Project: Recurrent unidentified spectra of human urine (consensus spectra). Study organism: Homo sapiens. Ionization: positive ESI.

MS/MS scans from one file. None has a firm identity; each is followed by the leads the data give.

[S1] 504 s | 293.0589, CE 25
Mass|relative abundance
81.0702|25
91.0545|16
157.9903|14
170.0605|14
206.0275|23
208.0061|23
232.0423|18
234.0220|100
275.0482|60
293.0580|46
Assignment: Ion formula probably C13H13N2O4S+. Confidence 0.72.

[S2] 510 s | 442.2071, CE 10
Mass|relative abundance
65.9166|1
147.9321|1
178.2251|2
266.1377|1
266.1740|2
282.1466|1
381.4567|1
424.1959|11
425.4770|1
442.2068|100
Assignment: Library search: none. No confident formula. Neutral losses: H2O to 424.1959, C6H8O6 to 266.1740.

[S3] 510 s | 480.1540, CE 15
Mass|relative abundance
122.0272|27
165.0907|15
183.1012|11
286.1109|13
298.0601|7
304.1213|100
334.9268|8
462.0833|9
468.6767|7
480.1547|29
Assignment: C19H30NO11S+; most likely C19H29NO11S as [M+H]+. No structure assigned. A better scan would help confirm this. Confidence 0.70.

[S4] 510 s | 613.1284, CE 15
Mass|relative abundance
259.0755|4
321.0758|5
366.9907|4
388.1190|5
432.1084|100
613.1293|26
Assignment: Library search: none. Candidate ion formulas, none certain: C32H25N2O9S+ (score 0.26, explains 65%).

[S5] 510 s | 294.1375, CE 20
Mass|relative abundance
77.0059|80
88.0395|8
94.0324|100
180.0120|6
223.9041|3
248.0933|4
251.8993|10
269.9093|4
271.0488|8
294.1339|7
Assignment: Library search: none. Candidate ion formulas, none certain: C12H24NO5S+ (score 0.41, explains 44%). Fragments with one fitting formula: 88.0395 C3H6NO2+.

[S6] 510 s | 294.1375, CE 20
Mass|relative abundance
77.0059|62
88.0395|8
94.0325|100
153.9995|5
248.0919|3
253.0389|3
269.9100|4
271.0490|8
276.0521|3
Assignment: Ion formula probably C12H24NO5S+. Confidence 0.54.

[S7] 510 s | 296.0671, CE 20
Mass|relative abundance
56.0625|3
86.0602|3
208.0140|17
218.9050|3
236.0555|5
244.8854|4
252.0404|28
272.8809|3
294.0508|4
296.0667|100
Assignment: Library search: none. Candidate ion formulas, none certain: C15H10N3O4+ (score 0.46, explains 39%). Fragments with one fitting formula: 86.0602 C4H8NO+.

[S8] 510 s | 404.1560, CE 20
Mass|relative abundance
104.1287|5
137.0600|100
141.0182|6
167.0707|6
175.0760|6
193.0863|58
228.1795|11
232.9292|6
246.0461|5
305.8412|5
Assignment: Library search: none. Candidate ion formulas, none certain: C17H26NO10+ (score 0.61, explains 55%). If right, neutral C17H22O10, [M+NH4]+. Under C17H26NO10+: fragment formulas: 193.0863 C11H13O3+, 175.0760 C11H11O2+, 141.0182 C6H5O4+, 137.0600 C8H9O2+.

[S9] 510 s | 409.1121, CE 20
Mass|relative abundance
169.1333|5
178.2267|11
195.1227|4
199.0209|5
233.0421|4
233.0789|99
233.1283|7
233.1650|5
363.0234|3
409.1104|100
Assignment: Ion formula probably C17H22NaO10+. Confidence 0.69.

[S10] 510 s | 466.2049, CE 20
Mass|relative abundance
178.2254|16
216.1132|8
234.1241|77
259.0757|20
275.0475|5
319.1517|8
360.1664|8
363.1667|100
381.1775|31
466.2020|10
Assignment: Ion formula probably C19H28N7O7+. This ion alone may not settle the call. Confidence 0.90.

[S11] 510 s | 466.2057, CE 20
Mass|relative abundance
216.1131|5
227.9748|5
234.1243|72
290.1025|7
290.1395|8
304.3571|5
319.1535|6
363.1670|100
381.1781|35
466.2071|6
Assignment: Ion formula probably C19H28N7O7+. This ion alone may not settle the call. Confidence 0.85.

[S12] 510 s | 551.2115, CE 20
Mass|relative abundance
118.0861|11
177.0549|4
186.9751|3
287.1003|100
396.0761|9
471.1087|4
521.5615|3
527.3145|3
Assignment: The ion is C26H32N4NaO8+. A better scan would help confirm this. Confidence 0.97.

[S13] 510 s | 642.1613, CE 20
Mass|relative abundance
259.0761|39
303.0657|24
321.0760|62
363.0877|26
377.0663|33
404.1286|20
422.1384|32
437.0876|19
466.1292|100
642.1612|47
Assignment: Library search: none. Candidate ion formulas, none certain: C34H28NO12+ (score 0.60, explains 89%). Neutral losses: C6H8O6 to 466.1292.

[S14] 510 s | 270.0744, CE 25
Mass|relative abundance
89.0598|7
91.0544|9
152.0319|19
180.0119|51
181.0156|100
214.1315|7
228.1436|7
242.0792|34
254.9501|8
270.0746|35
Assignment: Ion formula probably C13H13NNaO4+. This ion alone may not settle the call.

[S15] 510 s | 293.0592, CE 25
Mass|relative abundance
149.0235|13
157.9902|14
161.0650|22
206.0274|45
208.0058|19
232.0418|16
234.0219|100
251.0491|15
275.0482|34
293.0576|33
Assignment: Assigned ions: 275.0482 C13H11N2O3S+, 251.0491 C11H11N2O3S+, 234.0219 C11H8NO3S+, 208.0058 C9H6NO3S+, 206.0274 C10H8NO2S+, 157.9902 C5H4NO3S+. Ion formula probably C13H13N2O4S+. Confidence 0.72.

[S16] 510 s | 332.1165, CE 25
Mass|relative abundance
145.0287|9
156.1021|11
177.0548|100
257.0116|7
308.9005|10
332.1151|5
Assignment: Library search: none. Candidate ion formulas, none certain: C14H22NO6S+ (score 0.62, explains 52%). Fragments with one fitting formula: 156.1021 C8H14NO2+.

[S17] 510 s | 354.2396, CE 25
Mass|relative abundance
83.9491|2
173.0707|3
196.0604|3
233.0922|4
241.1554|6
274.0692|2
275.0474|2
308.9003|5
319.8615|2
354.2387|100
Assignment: Ion formula probably C18H32N3O4+. A better scan would help confirm this.

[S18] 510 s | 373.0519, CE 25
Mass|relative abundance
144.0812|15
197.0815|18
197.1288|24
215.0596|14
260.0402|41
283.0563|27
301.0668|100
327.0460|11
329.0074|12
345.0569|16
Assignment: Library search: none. No confident formula. Neutral losses: CO to 345.0569, CH2O2 to 327.0460. Fragments with one fitting formula: 144.0812 C10H10N+.

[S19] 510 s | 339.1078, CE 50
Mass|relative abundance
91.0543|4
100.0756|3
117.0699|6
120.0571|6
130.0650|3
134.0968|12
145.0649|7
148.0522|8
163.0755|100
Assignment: Fragment formulas: 163.0755 C10H11O2+, 145.0649 C10H9O+, 117.0699 C9H9+. C16H19O8+; most likely C16H18O8 as [M+H]+. No structure assigned. Likely class: Organooxygen compounds. Confidence 0.73.

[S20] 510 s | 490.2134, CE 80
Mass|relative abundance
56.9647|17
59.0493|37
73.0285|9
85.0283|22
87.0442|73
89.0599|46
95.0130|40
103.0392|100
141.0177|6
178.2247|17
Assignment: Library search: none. Candidate ion formulas, none certain: C18H36NO14+ (score 0.78, explains 62%); C31H28N3O3+ (score 0.11, explains 62%). If right, neutral C18H32O14, [M+NH4]+. Under C18H36NO14+: peaks explained: 103.0392 C4H7O3+, 95.0130 C5H3O2+, 89.0599 C4H9O2+, 87.0442 C4H7O2+.

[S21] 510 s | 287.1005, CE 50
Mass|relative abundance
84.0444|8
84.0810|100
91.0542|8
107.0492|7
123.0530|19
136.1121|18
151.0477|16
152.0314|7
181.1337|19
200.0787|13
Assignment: Assigned ions: 151.0477 C5H8N2NaO2+, 136.1121 C9H14N+, 123.0530 C4H8N2NaO+, 84.0810 C5H10N+. Ion formula probably C13H16N2NaO4+. Confidence 0.69.

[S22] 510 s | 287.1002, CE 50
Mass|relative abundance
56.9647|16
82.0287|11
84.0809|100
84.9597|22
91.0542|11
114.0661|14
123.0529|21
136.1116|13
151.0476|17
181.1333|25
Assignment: Ion formula probably C13H16N2NaO4+. Confidence 0.66.

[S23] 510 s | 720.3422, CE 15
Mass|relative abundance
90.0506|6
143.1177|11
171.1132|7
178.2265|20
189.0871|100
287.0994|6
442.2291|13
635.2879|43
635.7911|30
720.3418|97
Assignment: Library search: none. No confident formula. Fragments with one fitting formula: 171.1132 C8H15N2O2+, 143.1177 C7H15N2O+.

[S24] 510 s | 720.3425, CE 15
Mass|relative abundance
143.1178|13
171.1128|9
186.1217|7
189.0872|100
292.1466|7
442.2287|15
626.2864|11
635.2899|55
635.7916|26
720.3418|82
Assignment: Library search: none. No confident formula. Fragments with one fitting formula: 171.1128 C8H15N2O2+, 143.1178 C7H15N2O+.

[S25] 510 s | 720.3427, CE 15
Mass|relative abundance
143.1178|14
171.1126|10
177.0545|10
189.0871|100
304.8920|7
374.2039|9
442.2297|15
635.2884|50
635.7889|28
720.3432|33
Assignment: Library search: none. No confident formula. Fragments with one fitting formula: 171.1126 C8H15N2O2+, 143.1178 C7H15N2O+.

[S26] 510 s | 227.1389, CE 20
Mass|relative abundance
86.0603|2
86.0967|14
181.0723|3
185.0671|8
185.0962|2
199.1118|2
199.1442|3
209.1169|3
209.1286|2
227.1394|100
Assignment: The ion is C11H19N2O3+. A better scan would help confirm this. Confidence 0.98.

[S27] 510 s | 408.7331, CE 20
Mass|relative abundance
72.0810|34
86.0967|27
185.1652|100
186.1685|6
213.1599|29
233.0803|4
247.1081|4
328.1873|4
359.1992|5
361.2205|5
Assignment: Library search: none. No confident formula. Fragments with one fitting formula: 86.0967 C5H12N+, 72.0810 C4H10N+.

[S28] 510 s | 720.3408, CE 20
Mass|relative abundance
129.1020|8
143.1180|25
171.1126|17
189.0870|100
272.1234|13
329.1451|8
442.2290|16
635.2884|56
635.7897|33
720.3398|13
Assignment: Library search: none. No confident formula. Fragments with one fitting formula: 171.1126 C8H15N2O2+, 143.1180 C7H15N2O+, 129.1020 C6H13N2O+.

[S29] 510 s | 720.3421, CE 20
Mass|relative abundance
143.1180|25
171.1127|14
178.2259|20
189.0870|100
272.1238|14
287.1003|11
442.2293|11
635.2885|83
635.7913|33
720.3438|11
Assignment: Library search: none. No confident formula. Fragments with one fitting formula: 171.1127 C8H15N2O2+, 143.1180 C7H15N2O+.

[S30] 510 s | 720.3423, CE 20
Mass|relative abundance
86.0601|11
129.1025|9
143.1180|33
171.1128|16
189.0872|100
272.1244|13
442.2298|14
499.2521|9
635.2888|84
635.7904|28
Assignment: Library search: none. No confident formula. Fragments with one fitting formula: 171.1128 C8H15N2O2+, 143.1180 C7H15N2O+, 129.1025 C6H13N2O+, 86.0601 C4H8NO+.

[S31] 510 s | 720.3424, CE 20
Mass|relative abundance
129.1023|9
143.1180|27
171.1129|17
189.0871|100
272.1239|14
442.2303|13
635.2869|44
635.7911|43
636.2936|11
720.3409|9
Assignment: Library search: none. No confident formula. Fragments with one fitting formula: 171.1129 C8H15N2O2+, 143.1180 C7H15N2O+, 129.1023 C6H13N2O+.

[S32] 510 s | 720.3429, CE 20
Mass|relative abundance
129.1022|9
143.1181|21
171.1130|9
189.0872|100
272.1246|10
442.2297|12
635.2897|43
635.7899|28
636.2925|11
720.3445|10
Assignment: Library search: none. No confident formula. Fragments with one fitting formula: 171.1130 C8H15N2O2+, 143.1181 C7H15N2O+, 129.1022 C6H13N2O+.

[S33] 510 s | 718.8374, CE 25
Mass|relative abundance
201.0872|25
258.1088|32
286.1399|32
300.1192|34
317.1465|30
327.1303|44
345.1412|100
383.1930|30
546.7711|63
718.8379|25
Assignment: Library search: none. No confident formula.

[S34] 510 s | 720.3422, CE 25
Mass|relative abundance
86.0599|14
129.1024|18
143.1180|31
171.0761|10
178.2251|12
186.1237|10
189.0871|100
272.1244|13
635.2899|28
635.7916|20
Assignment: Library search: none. No confident formula. Fragments with one fitting formula: 143.1180 C7H15N2O+, 129.1024 C6H13N2O+, 86.0599 C4H8NO+.
